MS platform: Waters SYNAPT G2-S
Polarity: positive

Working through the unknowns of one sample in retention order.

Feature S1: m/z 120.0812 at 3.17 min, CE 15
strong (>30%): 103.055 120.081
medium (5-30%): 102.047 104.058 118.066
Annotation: Precursor loses NH3 to 103.055. Low-mass fragments fit 118.066 C8H8N+, 103.055 C8H7+.

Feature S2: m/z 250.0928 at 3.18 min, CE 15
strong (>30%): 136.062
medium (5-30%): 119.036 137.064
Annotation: Best ion formula, uncertain: C10H12N5O3+. Another ion of the same compound would help confirm this. Confidence 0.87.
Peaks: 136.062 = C5H6N5+ | 119.036 = C5H3N4+

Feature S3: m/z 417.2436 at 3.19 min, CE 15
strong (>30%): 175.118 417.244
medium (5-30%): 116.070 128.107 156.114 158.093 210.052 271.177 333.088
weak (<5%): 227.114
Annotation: Likely formula C17H32N6O6 ([M+H]+, ion C17H33N6O6+). Class: Polypeptides. This scan alone may not settle the call. Confidence 0.92.
Peaks: 417.244 = C17H33N6O6+ (precursor) | 271.177 = C12H23N4O3+ | 227.114 = C9H15N4O3+ | 210.052 = C8H8N3O4+ | 158.093 = C6H12N3O2+ | 128.107 = C7H14NO+

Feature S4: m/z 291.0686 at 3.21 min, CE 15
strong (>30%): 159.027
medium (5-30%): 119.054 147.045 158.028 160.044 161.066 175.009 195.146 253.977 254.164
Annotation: [M+Na]+ of C10H12N4O5, probably Inosine, O=c1nc[nH]c2c1ncn2C1OC(CO)C(O)C1O. This scan alone may not settle the call. Confidence 0.86.
Peaks: 161.066 = C4H9N4O3+ | 159.027 = C5H4N4NaO+
Possible structures for C10H12N4O5 [M+Na]+ (probability): 0.86 Inosine, O=c1nc[nH]c2c1ncn2C1OC(CO)C(O)C1O | 0.14 not listed

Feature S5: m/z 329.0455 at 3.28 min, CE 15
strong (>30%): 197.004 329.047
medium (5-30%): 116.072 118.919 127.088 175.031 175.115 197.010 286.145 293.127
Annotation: Precursor loses C5H8O4 to 197.004. The spectrum may be mixed.

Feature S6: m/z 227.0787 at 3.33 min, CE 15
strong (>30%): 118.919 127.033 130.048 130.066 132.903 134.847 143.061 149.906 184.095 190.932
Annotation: Low-mass fragments fit 143.061 C9H7N2+, 130.066 C9H8N+.

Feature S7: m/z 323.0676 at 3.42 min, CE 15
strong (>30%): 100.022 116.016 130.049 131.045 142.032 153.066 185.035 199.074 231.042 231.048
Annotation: Low-mass fragments fit 130.049 C5H8NO3+.

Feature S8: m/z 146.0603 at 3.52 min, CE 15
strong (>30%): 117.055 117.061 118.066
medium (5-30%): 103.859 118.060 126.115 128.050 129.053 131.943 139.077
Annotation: Composition C9H8NO+; not identified further. This scan alone may not settle the call.
